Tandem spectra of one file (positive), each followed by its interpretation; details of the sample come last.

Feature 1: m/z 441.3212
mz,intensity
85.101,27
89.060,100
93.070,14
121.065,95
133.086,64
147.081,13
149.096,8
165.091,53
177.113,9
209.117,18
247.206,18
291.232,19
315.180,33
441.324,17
Tentatively CCCCCCCCCc1ccc(OCCOCCOCCOCCOCCO)cc1 or a related isomer (C25H44O6, [M+H]+). Likely class: Benzene and substituted derivatives. tR 10.7 min.
Assigned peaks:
m/z 441.324 precursor
m/z 315.180 C16H27O6+ (C9H18 lost)
m/z 291.232 C19H31O2+ (C6H14O4 lost)
m/z 247.206 C17H27O+ (C8H18O5 lost)
m/z 209.117 C12H17O3+
m/z 165.091 C10H13O2+
m/z 149.096 C10H13O+
m/z 147.081 C10H11O+
m/z 121.065 C8H9O+
m/z 93.070 C7H9+
m/z 85.101 C6H13+
Ranked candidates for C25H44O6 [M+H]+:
0.23 CCCCCCC(C)(C)c1ccc(OCCOCCOCCOCCOCCO)cc1
0.22 CCCCCCCCCc1ccc(OCCOCCOCCOCCOCCO)cc1
0.55 not listed

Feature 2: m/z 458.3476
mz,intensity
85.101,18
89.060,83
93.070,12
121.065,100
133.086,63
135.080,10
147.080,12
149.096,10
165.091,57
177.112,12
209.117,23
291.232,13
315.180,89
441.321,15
Tentatively CCCCCCCCCc1ccc(OCCOCCOCCOCCOCCO)cc1 or a related isomer (C25H44O6, [M+NH4]+). Likely class: Benzene and substituted derivatives. tR 10.8 min.
Assigned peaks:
m/z 441.321 C25H45O6+ (NH3 lost)
m/z 315.180 C16H27O6+ (C9H21N lost)
m/z 209.117 C12H17O3+
m/z 165.091 C10H13O2+
m/z 149.096 C10H13O+
m/z 147.080 C10H11O+
m/z 135.080 C9H11O+
m/z 121.065 C8H9O+
m/z 93.070 C7H9+
m/z 85.101 C6H13+
Ranked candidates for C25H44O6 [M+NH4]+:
0.28 CCCCCCC(C)(C)c1ccc(OCCOCCOCCOCCOCCO)cc1
0.14 CCCCCCCCCc1ccc(OCCOCCOCCOCCOCCO)cc1
0.58 not listed

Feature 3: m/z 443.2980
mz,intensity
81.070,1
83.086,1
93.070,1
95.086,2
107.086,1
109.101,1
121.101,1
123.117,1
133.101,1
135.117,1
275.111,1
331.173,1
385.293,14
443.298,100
Ion C22H44NaO7+, likely [M+Na]+ of C22H44O7; structure open. This ion alone may not settle the call. tR 10.8 min.
Assigned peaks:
m/z 443.298 precursor
m/z 385.293 C20H42NaO5+ (C2H2O2 lost)
m/z 331.173 C14H28NaO7+ (C8H16 lost)
m/z 275.111 C10H20NaO7+ (C12H24 lost)
m/z 135.117 C10H15+
m/z 133.101 C10H13+
m/z 123.117 C9H15+
m/z 121.101 C9H13+
m/z 109.101 C8H13+
m/z 107.086 C8H11+
m/z 95.086 C7H11+
m/z 93.070 C7H9+
m/z 83.086 C6H11+
m/z 81.070 C6H9+

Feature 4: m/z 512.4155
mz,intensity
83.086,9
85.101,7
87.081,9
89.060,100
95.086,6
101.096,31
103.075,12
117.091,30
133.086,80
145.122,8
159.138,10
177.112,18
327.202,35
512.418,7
Tentatively Dodecylheptaglycol, CCCCCCCCCCCCOCCOCCOCCOCCOCCOCCOCCO or a related isomer (C26H54O8, [M+NH4]+). Likely class: Organooxygen compounds. tR 10.8 min.
Assigned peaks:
m/z 512.418 precursor
m/z 327.202 C14H31O8+ (C12H27N lost)
m/z 177.112 C8H17O4+
m/z 159.138 C9H19O2+
m/z 145.122 C8H17O2+
m/z 133.086 C6H13O3+
m/z 117.091 C6H13O2+
m/z 103.075 C5H11O2+
m/z 101.096 C6H13O+
m/z 95.086 C7H11+
m/z 89.060 C4H9O2+
m/z 87.081 C5H11O+
m/z 85.101 C6H13+
m/z 83.086 C6H11+

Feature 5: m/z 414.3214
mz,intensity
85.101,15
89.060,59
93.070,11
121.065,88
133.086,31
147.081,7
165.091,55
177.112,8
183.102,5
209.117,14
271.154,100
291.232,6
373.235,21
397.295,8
Ion C23H44NO5+, likely [M+NH4]+ of C23H40O5; structure open. tR 10.8 min.
Assigned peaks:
m/z 397.295 C23H41O5+ (NH3 lost)
m/z 271.154 C14H23O5+ (C9H21N lost)
m/z 209.117 C12H17O3+
m/z 183.102 C10H15O3+
m/z 165.091 C10H13O2+
m/z 147.081 C10H11O+
m/z 121.065 C8H9O+
m/z 93.070 C7H9+
m/z 85.101 C6H13+
Ranked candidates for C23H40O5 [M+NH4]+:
0.30 CCCCCCC(C)(C)c1ccc(OCCOCCOCCOCCO)cc1
0.70 not listed

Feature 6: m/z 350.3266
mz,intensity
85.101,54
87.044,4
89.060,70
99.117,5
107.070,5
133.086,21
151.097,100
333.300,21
Tentatively 2-[2-(2-tridecoxyethoxy)ethoxy]ethanol, CCCCCCCCCCCCCOCCOCCOCCO or a related isomer (C19H40O4, [M+NH4]+). Likely class: Organooxygen compounds. tR 10.9 min.
Assigned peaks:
m/z 333.300 C19H41O4+ (NH3 lost)
m/z 151.097 C6H15O4+ (C13H29N lost)
m/z 107.070 C4H11O3+
m/z 99.117 C7H15+
m/z 87.044 C4H7O2+
m/z 85.101 C6H13+
Ranked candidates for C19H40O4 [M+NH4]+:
0.57 2-[2-(2-tridecoxyethoxy)ethoxy]ethanol, CCCCCCCCCCCCCOCCOCCOCCO
0.43 not listed

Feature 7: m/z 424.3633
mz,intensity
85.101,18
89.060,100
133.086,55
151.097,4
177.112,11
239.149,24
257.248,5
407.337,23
[M+NH4]+ of C22H46O6; probably Laureth-5, CCCCCCCCCCCCOCCOCCOCCOCCOCCO or a near isomer. Likely class: Organooxygen compounds. tR 10.9 min.
Assigned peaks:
m/z 407.337 C22H47O6+ (NH3 lost)
m/z 239.149 C10H23O6+ (C12H27N lost)
m/z 151.097 C6H15O4+
m/z 85.101 C6H13+
Ranked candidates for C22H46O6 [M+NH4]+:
0.82 Laureth-5, CCCCCCCCCCCCOCCOCCOCCOCCOCCO
0.18 not listed

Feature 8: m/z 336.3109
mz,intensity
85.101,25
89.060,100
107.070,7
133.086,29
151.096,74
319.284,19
[M+NH4]+ of C18H38O4; probably Triethylene Glycol Monododecyl Ether, CCCCCCCCCCCCOCCOCCOCCO or a near isomer. Likely class: Organooxygen compounds. tR 10.9 min.
Assigned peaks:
m/z 319.284 C18H39O4+ (NH3 lost)
m/z 151.096 C6H15O4+ (C12H27N lost)
m/z 107.070 C4H11O3+
m/z 85.101 C6H13+
Ranked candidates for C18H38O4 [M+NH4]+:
0.72 Triethylene Glycol Monododecyl Ether, CCCCCCCCCCCCOCCOCCOCCO
0.06 2-[2-[2-(10-methylundecoxy)ethoxy]ethoxy]ethanol, CC(C)CCCCCCCCCOCCOCCOCCO
0.05 2-[2-[2-(3-methylundecoxy)ethoxy]ethoxy]ethanol, CCCCCCCCC(C)CCOCCOCCOCCO
0.04 2-[2-[2-(9-methylundecoxy)ethoxy]ethoxy]ethanol, CCC(C)CCCCCCCCOCCOCCOCCO
0.03 2-[2-[2-(5-methylundecoxy)ethoxy]ethoxy]ethanol, CCCCCCC(C)CCCCOCCOCCOCCO
0.10 not listed

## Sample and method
Source given for the study: environmental samples
Mass spectrometer: Q Exactive
This injection: material: aerosol filter extract
Data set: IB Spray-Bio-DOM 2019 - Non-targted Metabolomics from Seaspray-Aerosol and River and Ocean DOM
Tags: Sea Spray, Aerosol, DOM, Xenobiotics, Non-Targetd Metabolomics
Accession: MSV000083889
